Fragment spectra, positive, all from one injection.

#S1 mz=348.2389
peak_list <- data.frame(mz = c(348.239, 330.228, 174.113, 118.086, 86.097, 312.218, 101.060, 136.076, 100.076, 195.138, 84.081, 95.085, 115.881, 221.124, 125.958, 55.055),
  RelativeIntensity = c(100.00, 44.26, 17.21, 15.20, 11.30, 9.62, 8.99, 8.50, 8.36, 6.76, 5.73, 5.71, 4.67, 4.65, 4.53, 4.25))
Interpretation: Ion C17H34NO6+, likely [M+H]+ of C17H33NO6; structure open. tR 2.7 min.
Annotated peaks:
55.055: C4H7+
84.081: C5H10N+
86.097: C5H12N+
95.085: C7H11+
100.076: C5H10NO+
101.060: C5H9O2+
118.086: C5H12NO2+
136.076: C8H10NO+
174.113: C8H16NO3+ (loss of C9H18O3)
312.218: C17H30NO4+ (loss of 2 H2O)
330.228: C17H32NO5+ (loss of H2O)
348.239: C17H34NO6+ (precursor)

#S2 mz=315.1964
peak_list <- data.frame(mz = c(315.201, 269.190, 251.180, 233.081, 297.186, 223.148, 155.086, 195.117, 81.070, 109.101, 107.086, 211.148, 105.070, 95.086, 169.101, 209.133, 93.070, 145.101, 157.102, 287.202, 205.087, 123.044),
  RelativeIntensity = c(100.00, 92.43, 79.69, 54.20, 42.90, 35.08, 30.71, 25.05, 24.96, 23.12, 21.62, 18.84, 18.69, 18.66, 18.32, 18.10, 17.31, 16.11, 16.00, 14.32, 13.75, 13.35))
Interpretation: Losses from the precursor: H2O to 297.186, CO to 287.202, CH2O2 to 269.190, CH2O2 + H2O to 251.180. Small ions: 169.101 C13H13+, 157.102 C12H13+, 155.086 C12H11+, 145.101 C11H13+, 123.044 C7H7O2+, 109.101 C8H13+, 107.086 C8H11+, 105.070 C8H9+, 95.086 C7H11+, 93.070 C7H9+, 81.070 C6H9+. No formula scored well. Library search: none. tR 2.7 min.

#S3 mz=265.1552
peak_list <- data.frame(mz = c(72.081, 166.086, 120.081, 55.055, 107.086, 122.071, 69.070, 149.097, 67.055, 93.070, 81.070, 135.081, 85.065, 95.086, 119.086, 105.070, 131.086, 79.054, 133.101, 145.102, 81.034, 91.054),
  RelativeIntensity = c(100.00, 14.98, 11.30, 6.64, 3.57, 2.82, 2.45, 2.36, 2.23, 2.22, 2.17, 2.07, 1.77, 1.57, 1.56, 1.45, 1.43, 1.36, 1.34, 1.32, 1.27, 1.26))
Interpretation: [M+H]+ of C14H20N2O3; probably Valylphenylalanine, CC(C)C(N)C(=O)NC(Cc1ccccc1)C(=O)O or a near isomer. Likely class: Carboxylic acids and derivatives. tR 2.8 min.
Candidates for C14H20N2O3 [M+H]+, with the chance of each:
Valylphenylalanine, CC(C)C(N)C(=O)NC(Cc1ccccc1)C(=O)O (75%)
other (25%)
Annotated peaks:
55.055: C4H7+
72.081: C4H10N+ (loss of C10H11NO3)
120.081: C8H10N+ (loss of C6H11NO3)
166.086: C9H12NO2+ (loss of C5H9NO)

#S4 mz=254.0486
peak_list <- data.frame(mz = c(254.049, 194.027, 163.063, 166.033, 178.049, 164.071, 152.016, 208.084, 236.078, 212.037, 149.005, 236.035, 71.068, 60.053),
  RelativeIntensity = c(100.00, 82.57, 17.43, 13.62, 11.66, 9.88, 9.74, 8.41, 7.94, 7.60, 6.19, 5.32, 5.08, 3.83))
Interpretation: Ion C11H12NO4S+, likely [M+H]+ of C11H11NO4S; structure open. tR 2.9 min.
Annotated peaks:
149.005: C8H5OS+ (loss of C3H7NO3)
152.016: C7H6NOS+ (loss of C4H6O3)
163.063: C9H9NO2+•
164.071: C9H10NO2+ (loss of C2H2O2S)
166.033: C8H8NOS+ (loss of C3H4O3)
194.027: C9H8NO2S+ (loss of C2H4O2)
212.037: C9H10NO3S+ (loss of C2H2O)
254.049: C11H12NO4S+ (precursor)

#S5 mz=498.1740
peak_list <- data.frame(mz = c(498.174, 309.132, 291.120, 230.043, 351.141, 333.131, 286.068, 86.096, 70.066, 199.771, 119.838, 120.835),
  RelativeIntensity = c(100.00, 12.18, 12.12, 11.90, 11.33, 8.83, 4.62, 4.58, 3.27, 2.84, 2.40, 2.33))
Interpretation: Tentative formulas, best first: C24H29NNaO9+ (83% of fragment height). Top candidate: [M+Na]+ of C24H29NO9. If C24H29NNaO9+: assigned ions: 351.141 C16H24NaO7+, 333.131 C16H22NaO6+, 309.132 C14H22NaO6+, 291.120 C14H20NaO5+, 286.068 C13H13NNaO5+, 230.043 C10H9NNaO4+, 86.096 C5H12N+, 70.066 C4H8N+. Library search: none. tR 2.9 min.

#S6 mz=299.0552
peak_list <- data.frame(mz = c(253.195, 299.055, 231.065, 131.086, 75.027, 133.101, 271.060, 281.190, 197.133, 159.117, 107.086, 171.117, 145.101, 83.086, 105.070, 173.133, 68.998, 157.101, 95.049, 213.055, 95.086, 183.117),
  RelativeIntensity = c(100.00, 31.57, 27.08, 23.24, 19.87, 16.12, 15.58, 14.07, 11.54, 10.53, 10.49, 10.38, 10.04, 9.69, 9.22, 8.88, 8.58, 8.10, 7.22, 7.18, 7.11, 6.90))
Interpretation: Ion C16H11O6+, likely [M+H]+ of C16H10O6; structure open. tR 3.0 min.

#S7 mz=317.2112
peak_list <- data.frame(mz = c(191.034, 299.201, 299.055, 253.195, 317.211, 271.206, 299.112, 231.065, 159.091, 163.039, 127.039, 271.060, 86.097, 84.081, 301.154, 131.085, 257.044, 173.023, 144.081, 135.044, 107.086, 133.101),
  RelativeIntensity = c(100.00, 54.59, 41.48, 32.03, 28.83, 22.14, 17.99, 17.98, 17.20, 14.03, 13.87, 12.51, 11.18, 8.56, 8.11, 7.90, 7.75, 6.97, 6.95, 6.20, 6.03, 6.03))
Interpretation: Losses from the precursor: H2O to 299.201, CH2O2 to 271.206, CH2O2 + H2O to 253.195. Small ions: 131.085 C10H11+, 127.039 C6H7O3+, 107.086 C8H11+, 86.097 C5H12N+, 84.081 C5H10N+. No formula scored well. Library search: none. tR 3.0 min.

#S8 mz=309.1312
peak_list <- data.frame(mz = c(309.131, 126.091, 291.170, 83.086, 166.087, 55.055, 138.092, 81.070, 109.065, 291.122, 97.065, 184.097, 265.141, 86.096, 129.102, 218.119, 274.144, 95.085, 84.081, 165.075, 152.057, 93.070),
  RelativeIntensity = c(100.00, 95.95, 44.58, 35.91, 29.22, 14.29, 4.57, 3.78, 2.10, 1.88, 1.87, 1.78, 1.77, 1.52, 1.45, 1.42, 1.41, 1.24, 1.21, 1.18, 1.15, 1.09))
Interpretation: Small ions: 166.087 C9H12NO2+, 126.091 C7H12NO+, 83.086 C6H11+, 55.055 C4H7+. No formula scored well. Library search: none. tR 3.1 min.

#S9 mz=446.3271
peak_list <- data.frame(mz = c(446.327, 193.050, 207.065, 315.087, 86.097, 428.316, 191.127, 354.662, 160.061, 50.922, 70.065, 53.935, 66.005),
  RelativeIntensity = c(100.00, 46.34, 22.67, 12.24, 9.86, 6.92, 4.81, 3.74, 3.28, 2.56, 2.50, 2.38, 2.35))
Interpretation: Tentative composition C27H44NO4+. tR 3.2 min.
Annotated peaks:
70.065: C4H8N+
86.097: C5H12N+
160.061: C6H10NO4+
193.050: C10H9O4+
207.065: C11H11O4+
428.316: C27H42NO3+ (loss of H2O)
446.327: C27H44NO4+ (precursor)

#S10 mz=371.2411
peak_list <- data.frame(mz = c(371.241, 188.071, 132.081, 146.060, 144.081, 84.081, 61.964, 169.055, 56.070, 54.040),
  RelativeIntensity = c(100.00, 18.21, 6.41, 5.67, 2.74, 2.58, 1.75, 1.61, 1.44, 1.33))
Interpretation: Small ions: 144.081 C10H10N+, 132.081 C9H10N+, 84.081 C5H10N+. No formula scored well. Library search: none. tR 3.4 min.

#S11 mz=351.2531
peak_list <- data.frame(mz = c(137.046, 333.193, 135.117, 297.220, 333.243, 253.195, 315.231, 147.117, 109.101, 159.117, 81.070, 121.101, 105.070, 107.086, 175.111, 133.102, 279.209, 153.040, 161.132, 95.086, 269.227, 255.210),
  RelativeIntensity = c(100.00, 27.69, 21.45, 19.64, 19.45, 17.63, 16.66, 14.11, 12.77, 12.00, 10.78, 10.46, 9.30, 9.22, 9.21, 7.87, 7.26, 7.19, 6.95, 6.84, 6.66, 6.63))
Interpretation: Ion C21H35O4+, likely [M+H]+ of C21H34O4; structure open. tR 3.5 min.

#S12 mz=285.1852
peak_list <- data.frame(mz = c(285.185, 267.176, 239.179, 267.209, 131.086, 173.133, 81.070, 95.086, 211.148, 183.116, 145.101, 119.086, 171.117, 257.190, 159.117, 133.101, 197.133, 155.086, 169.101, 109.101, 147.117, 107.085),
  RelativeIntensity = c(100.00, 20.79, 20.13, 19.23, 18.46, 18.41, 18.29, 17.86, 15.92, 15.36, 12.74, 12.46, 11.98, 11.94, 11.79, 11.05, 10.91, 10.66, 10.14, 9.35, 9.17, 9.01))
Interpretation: Losses from the precursor: CO to 257.190, CH2O2 to 239.179. Small ions: 173.133 C13H17+, 171.117 C13H15+, 169.101 C13H13+, 159.117 C12H15+, 155.086 C12H11+, 147.117 C11H15+, 145.101 C11H13+, 131.086 C10H11+, 119.086 C9H11+, 109.101 C8H13+, 107.085 C8H11+, 95.086 C7H11+, 81.070 C6H9+. No formula scored well. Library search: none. tR 3.5 min.

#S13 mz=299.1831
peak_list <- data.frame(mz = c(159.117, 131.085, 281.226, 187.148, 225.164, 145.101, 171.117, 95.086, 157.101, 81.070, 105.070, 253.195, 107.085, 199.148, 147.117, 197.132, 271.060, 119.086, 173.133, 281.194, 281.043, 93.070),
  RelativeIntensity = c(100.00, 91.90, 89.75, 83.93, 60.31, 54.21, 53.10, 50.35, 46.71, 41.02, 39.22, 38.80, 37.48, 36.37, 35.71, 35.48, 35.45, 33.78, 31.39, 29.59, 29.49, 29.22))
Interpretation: Small ions: 173.133 C13H17+, 171.117 C13H15+, 159.117 C12H15+, 157.101 C12H13+, 147.117 C11H15+, 145.101 C11H13+, 131.085 C10H11+, 119.086 C9H11+, 107.085 C8H11+, 105.070 C8H9+, 95.086 C7H11+, 93.070 C7H9+, 81.070 C6H9+. No formula scored well. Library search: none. tR 3.5 min.

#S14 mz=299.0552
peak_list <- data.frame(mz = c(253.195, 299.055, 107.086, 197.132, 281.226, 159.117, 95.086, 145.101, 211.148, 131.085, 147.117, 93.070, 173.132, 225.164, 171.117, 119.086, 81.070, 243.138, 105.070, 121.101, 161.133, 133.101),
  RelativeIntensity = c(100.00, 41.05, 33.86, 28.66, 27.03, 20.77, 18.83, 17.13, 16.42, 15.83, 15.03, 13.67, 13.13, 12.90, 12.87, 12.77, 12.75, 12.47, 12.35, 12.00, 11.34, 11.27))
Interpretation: Small ions: 95.086 C7H11+, 93.070 C7H9+, 81.070 C6H9+. No formula scored well. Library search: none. tR 3.6 min.

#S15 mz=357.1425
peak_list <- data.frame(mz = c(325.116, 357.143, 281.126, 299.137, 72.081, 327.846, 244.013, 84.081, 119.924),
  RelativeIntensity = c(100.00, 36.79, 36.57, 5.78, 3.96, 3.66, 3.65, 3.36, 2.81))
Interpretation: Ion C17H22N2NaO5+, likely [M+Na]+ of C17H22N2O5; structure open. tR 3.6 min.
Annotated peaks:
281.126: C15H18N2NaO2+ (loss of C2H4O3)
299.137: C15H20N2NaO3+ (loss of C2H2O2)
325.116: C16H18N2NaO4+ (loss of CH4O)
357.143: C17H22N2NaO5+ (precursor)

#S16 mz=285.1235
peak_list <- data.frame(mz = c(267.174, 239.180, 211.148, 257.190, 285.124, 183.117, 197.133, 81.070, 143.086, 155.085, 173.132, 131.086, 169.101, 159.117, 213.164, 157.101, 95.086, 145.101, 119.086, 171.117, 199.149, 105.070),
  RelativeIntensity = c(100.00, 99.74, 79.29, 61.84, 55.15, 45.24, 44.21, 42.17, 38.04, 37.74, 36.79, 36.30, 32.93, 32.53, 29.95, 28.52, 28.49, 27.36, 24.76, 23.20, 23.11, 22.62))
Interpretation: Ion formula C16H17N2O3+; adduct and structure open. This ion alone may not settle the call. tR 3.6 min.
Annotated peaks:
81.070: C6H9+
95.086: C7H11+ (loss of C9H6N2O3)
105.070: C8H9+ (loss of C8H8N2O3)
119.086: C9H11+ (loss of C7H6N2O3)
131.086: C10H11+ (loss of C6H6N2O3)
143.086: C11H11+ (loss of C5H6N2O3)
145.101: C11H13+ (loss of C5H4N2O3)
155.085: C12H11+ (loss of C4H6N2O3)
157.101: C12H13+ (loss of C4H4N2O3)
159.117: C12H15+ (loss of C4H2N2O3)
169.101: C13H13+ (loss of C3H4N2O3)
171.117: C13H15+ (loss of C3H2N2O3)
173.132: C13H17+ (loss of C3N2O3)
183.117: C14H15+ (loss of C2H2N2O3)
197.133: C15H17+ (loss of CN2O3)
285.124: C16H17N2O3+ (precursor)

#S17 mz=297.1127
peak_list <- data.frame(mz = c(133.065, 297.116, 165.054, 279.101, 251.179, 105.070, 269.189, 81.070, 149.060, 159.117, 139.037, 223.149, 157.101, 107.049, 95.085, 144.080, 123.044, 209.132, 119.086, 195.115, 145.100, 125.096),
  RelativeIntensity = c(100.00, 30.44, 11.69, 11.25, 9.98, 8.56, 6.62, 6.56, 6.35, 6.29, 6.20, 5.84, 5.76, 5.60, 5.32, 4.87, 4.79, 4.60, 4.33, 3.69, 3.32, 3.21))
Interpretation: Ion formula C18H17O4+; adduct and structure open. tR 3.6 min.
Candidates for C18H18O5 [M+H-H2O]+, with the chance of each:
4-Hydroxyenterolactone, O=C1OCC(Cc2cccc(O)c2)C1Cc1ccc(O)c(O)c1 (24%)
5-Hydroxyenterolactone, O=C1OCC(Cc2cccc(O)c2)C1Cc1cc(O)cc(O)c1 (20%)
6-Hydroxyenterolactone, O=C1OCC(Cc2cccc(O)c2)C1Cc1cc(O)ccc1O (9%)
2-Hydroxyenterolactone, O=C1OCC(Cc2cccc(O)c2)C1Cc1cccc(O)c1O (4%)
other (43%)
Annotated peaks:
81.070: C6H9+
95.085: C7H11+
105.070: C8H9+ (loss of C10H8O4)
107.049: C7H7O+ (loss of C11H10O3)
119.086: C9H11+ (loss of C9H6O4)
123.044: C7H7O2+ (loss of C11H10O2)
133.065: C9H9O+ (loss of C9H8O3)
149.060: C9H9O2+ (loss of C9H8O2)
157.101: C12H13+ (loss of C6H4O4)
165.054: C9H9O3+ (loss of C9H8O)
279.101: C18H15O3+ (loss of H2O)

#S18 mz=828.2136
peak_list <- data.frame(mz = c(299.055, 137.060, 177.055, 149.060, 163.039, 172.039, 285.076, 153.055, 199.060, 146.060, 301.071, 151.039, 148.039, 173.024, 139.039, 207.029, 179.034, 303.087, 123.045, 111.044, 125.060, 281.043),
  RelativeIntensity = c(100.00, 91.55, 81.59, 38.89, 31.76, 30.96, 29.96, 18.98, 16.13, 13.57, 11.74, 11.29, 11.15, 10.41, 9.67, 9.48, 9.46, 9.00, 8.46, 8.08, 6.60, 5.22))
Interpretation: Small ions: 153.055 C8H9O3+, 139.039 C7H7O3+, 137.060 C8H9O2+, 125.060 C7H9O2+, 111.044 C6H7O2+. No formula scored well. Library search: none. tR 3.7 min.

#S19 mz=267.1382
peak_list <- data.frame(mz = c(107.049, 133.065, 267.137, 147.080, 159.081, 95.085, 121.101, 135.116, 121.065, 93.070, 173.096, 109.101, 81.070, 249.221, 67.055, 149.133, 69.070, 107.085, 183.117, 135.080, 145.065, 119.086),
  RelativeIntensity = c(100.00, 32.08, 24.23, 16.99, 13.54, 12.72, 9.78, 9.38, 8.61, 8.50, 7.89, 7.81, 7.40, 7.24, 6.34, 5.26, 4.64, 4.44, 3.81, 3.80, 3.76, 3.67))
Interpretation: Ion C18H19O2+, likely [M+H]+ of C18H18O2; structure open. tR 3.7 min.
Candidates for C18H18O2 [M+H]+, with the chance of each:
4b,5,6,10b,11,12-hexahydrochrysene-2,8-diol, Oc1ccc2c(c1)CCC1c3ccc(O)cc3CCC21 (7%)
Oc1ccc2c(c1)CCC1(C2)Cc2ccc(O)cc2C1 (5%)
Oc1ccc2c(c1)CC1(CC2)Cc2ccc(O)cc2C1 (4%)
other (84%)
Annotated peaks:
67.055: C5H7+
69.070: C5H9+ (loss of C13H10O2)
81.070: C6H9+ (loss of C12H10O2)
93.070: C7H9+ (loss of C11H10O2)
95.085: C7H11+ (loss of C11H8O2)
107.049: C7H7O+ (loss of C11H12O)
107.085: C8H11+ (loss of C10H8O2)
109.101: C8H13+ (loss of C10H6O2)
121.065: C8H9O+ (loss of C10H10O)
133.065: C9H9O+ (loss of C9H10O)
147.080: C10H11O+ (loss of C8H8O)
159.081: C11H11O+ (loss of C7H8O)
173.096: C12H13O+ (loss of C6H6O)
267.137: C18H19O2+ (precursor)

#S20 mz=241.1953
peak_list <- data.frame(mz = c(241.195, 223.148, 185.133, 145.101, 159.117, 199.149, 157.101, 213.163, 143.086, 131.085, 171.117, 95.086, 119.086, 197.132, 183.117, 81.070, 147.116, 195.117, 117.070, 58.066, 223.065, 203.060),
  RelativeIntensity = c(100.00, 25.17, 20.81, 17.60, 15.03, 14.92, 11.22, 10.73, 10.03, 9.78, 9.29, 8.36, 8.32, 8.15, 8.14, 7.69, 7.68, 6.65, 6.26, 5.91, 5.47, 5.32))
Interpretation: Tentative composition C18H25+. tR 3.7 min.
Annotated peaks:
81.070: C6H9+ (loss of C12H16)
95.086: C7H11+ (loss of C11H14)
117.070: C9H9+ (loss of C9H16)
119.086: C9H11+ (loss of C9H14)
131.085: C10H11+ (loss of C8H14)
143.086: C11H11+ (loss of C7H14)
145.101: C11H13+ (loss of C7H12)
147.116: C11H15+ (loss of C7H10)
157.101: C12H13+ (loss of C6H12)
159.117: C12H15+ (loss of C6H10)
171.117: C13H15+ (loss of C5H10)
183.117: C14H15+ (loss of C4H10)
185.133: C14H17+ (loss of C4H8)
197.132: C15H17+ (loss of C3H8)
199.149: C15H19+ (loss of C3H6)
213.163: C16H21+ (loss of C2H4)
241.195: C18H25+ (precursor)

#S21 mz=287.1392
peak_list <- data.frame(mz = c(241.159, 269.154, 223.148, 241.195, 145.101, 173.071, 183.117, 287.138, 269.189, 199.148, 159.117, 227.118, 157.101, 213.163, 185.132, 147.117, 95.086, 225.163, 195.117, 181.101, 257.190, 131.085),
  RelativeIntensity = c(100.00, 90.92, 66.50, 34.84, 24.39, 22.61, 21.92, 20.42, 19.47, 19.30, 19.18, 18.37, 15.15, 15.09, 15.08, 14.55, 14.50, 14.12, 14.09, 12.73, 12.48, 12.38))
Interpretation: Ion formula C16H19N2O3+; adduct and structure open. This scan alone may not settle the call. tR 3.8 min.

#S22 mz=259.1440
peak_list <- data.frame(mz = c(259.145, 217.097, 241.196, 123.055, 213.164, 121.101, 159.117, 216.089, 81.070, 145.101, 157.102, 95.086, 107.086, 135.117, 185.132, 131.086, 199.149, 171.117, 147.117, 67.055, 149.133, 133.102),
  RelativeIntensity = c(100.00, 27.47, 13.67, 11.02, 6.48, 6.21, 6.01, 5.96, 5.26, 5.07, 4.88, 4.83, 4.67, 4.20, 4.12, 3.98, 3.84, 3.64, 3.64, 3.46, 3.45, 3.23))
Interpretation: Ion C15H19N2O2+, likely [M+H]+ of C15H18N2O2; structure open. This scan alone may not settle the call. tR 3.8 min.
Annotated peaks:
67.055: C5H7+ (loss of C10H12N2O2)
81.070: C6H9+ (loss of C9H10N2O2)
95.086: C7H11+ (loss of C8H8N2O2)
107.086: C8H11+ (loss of C7H8N2O2)
123.055: C6H7N2O+ (loss of C9H12O)
131.086: C10H11+ (loss of C5H8N2O2)
145.101: C11H13+ (loss of C4H6N2O2)
147.117: C11H15+ (loss of C4H4N2O2)
149.133: C11H17+ (loss of C4H2N2O2)
157.102: C12H13+ (loss of C3H6N2O2)
159.117: C12H15+ (loss of C3H4N2O2)
171.117: C13H15+ (loss of C2H4N2O2)
185.132: C14H17+ (loss of CH2N2O2)
216.089: C12H12N2O2+•
217.097: C12H13N2O2+ (loss of C3H6)
259.145: C15H19N2O2+ (precursor)

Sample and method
Source given for the study: environmental samples
Instrument: Q Exactive
Study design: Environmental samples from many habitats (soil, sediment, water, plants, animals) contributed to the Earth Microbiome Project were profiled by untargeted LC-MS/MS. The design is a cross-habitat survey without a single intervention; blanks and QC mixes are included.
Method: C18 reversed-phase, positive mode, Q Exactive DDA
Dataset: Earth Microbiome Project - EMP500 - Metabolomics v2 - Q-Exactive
